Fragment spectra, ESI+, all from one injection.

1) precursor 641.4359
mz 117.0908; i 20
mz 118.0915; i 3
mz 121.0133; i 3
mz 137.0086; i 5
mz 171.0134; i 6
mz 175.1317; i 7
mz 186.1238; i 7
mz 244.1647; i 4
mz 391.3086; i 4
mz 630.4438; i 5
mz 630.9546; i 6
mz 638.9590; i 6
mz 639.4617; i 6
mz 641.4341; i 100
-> Low-mass fragments fit 117.0908 C6H13O2+. No formula scored well. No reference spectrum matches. Observed at 455 s.

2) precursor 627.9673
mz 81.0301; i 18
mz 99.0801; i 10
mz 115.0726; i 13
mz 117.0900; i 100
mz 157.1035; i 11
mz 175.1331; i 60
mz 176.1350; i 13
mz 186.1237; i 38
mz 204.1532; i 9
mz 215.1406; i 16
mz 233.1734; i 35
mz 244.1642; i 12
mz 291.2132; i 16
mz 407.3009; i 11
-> Low-mass fragments fit 99.0801 C6H11O+. No formula scored well. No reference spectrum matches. Observed at 456 s.

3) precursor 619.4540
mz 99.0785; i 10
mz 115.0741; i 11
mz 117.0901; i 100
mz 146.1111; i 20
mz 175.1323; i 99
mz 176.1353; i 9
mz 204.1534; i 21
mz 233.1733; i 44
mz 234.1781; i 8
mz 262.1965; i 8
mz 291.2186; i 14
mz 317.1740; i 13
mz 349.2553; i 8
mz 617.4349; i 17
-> No formula scored well. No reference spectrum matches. Observed at 457 s.

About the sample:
Source: Homo sapiens
Instrument: maXis
Preparation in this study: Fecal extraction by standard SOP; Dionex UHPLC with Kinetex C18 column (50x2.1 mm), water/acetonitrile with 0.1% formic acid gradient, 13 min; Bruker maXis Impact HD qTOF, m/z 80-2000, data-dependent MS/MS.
Material: feces
Data set: Danone fermentation study
